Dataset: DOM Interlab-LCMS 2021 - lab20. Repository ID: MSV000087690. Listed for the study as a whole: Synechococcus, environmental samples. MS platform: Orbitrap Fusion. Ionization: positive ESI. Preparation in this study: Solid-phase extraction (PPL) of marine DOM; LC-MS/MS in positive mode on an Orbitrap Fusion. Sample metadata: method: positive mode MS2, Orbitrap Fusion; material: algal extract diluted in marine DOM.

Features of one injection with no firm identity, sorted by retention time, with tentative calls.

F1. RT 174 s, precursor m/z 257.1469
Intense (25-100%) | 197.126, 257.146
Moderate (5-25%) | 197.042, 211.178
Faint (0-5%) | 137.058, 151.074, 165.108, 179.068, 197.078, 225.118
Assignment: Best ion formula, uncertain: C12H21N2O4+. Another ion of the same compound would help confirm this.
Peaks:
- m/z 151.074 C9H11O2+
- m/z 179.068 C10H11O3+
- m/z 197.126 C10H17N2O2+
- m/z 257.146 C12H21N2O4+ (precursor)

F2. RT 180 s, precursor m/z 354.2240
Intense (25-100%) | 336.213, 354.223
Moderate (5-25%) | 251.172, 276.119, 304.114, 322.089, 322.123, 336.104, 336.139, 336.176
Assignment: Best ion formula, uncertain: C19H32NO5+. This spectrum alone may not be enough to confirm it.

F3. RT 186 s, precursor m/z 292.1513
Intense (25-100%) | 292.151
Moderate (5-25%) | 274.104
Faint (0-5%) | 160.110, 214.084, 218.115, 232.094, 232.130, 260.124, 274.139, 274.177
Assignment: Best ion formula, uncertain: C16H22NO4+.
Peaks:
- m/z 160.110 C11H14N+
- m/z 214.084 C13H12NO2+
- m/z 218.115 C13H16NO2+
- m/z 232.094 C13H14NO3+
- m/z 232.130 C14H18NO2+
- m/z 260.124 C15H18NO3+
- m/z 292.151 C16H22NO4+ (precursor)

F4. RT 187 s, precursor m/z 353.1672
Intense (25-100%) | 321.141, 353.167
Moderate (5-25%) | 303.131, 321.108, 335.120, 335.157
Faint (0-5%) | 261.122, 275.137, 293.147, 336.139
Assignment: Best ion formula, uncertain: C17H25N2O6+.
Peaks:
- m/z 293.147 C15H21N2O4+
- m/z 303.131 C16H19N2O4+
- m/z 321.141 C16H21N2O5+
- m/z 335.157 C17H23N2O5+
- m/z 336.139 C17H22NO6+
- m/z 353.167 C17H25N2O6+ (precursor)

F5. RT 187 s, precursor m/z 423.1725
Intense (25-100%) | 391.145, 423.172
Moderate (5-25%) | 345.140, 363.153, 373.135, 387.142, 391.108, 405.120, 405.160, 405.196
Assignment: Best ion formula, uncertain: C20H27N2O8+.
Peaks:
- m/z 345.140 C18H21N2O5+
- m/z 373.135 C19H21N2O6+
- m/z 391.145 C19H23N2O7+
- m/z 405.160 C20H25N2O7+
- m/z 423.172 C20H27N2O8+ (precursor)

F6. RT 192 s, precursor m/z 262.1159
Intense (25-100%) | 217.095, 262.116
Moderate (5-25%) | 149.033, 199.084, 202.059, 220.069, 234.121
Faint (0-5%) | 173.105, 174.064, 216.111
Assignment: [M+H]+ of C13H15N3O3, probably Imazapyr, CC(C)C1(C)NC(c2ncccc2C(=O)O)=NC1=O. Likely class: Carboxylic acids and derivatives.
Peaks:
- m/z 149.033 C7H5N2O2+
- m/z 173.105 C11H13N2+
- m/z 174.064 C9H8N3O+
- m/z 199.084 C12H11N2O+
- m/z 202.059 C10H8N3O2+
- m/z 216.111 C12H14N3O+
- m/z 217.095 C12H13N2O2+
- m/z 220.069 C10H10N3O3+
- m/z 234.121 C12H16N3O2+
- m/z 262.116 C13H16N3O3+ (precursor)
Structure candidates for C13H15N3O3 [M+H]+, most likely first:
- Imazapyr, CC(C)C1(C)NC(c2ncccc2C(=O)O)=NC1=O (0.85)
- not listed (0.15)

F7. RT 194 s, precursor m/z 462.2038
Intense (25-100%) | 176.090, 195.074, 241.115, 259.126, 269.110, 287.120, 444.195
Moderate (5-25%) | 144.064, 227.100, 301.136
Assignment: Neutral losses: C8H13NO5 to 259.126. Candidate ion formulas, none certain: C19H32N3O10+ 0.84. If right, neutral C19H31N3O10, [M+H]+. Assuming C19H32N3O10+: assigned ions: 301.136 C13H21N2O6+, 287.120 C12H19N2O6+, 269.110 C12H17N2O5+, 259.126 C11H19N2O5+, 241.115 C11H17N2O4+, 227.100 C10H15N2O4+, 195.074 C9H11N2O3+, 176.090 C7H14NO4+, 144.064 C6H10NO3+. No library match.

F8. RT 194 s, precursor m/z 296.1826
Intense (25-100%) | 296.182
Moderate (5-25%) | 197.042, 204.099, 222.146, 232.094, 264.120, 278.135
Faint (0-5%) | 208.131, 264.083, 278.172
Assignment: Neutral losses: H2O to 278.172. No formula scored well. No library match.

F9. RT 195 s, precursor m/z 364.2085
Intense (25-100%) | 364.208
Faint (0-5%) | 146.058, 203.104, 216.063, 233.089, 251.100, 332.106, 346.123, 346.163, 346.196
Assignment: Best ion formula, uncertain: C20H30NO5+.

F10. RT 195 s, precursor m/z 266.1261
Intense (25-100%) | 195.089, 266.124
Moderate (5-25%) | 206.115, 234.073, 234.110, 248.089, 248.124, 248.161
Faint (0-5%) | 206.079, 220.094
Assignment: No formula scored well. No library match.

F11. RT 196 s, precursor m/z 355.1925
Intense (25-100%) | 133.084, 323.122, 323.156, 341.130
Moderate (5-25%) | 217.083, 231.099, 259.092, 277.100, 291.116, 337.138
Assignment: Fragments with one fitting formula: 133.084 C6H13O3+. Possible markers: 133.084 (polyethylene glycol unit). No formula scored well. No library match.

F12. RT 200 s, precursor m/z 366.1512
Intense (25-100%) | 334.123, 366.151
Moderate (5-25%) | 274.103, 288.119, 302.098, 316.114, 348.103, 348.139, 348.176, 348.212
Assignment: Likely formula C18H23NO7 ([M+H]+, ion C18H24NO7+).

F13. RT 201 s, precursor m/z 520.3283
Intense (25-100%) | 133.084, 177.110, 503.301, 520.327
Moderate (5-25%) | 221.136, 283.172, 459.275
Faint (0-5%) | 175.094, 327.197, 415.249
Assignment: [M+NH4]+ of C22H46O12, probably undecaethylene glycol, OCCOCCOCCOCCOCCOCCOCCOCCOCCOCCOCCO.
Peaks:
- m/z 133.084 C6H13O3+ (piece *CCOCCOCCO)
- m/z 177.110 C8H17O4+ (piece *CCOCCOCCOCCO)
- m/z 221.136 C10H21O5+ (piece *CCOCCOCCOCCOCCO)
- m/z 283.172 C12H27O7+ (piece *OCCOCCOCCOCCOCCOCCO)
- m/z 415.249 C18H39O10+ (piece *OCCOCCOCCOCCOCCOCCOCCOCCOCCO)
- m/z 459.275 C20H43O11+ (piece *OCCOCCOCCOCCOCCOCCOCCOCCOCCOCCO)
- m/z 503.301 C22H47O12+
- m/z 520.327 C22H50NO12+ (precursor)
Structure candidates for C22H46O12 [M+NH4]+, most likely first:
- undecaethylene glycol, OCCOCCOCCOCCOCCOCCOCCOCCOCCOCCOCCO (0.83)
- not listed (0.17)

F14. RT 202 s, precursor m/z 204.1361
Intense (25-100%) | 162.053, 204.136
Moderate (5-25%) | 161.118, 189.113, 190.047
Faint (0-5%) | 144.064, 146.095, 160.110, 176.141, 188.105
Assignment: Ion formula C13H18NO+; adduct and structure open. Another ion of the same compound would help confirm this.

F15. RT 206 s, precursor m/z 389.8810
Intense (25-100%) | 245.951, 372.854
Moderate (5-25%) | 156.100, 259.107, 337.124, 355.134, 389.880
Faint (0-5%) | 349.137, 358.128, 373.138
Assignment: Neutral losses: NH3 to 372.854. Fragments with one fitting formula: 156.100 C8H14NO2+. No formula scored well. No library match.
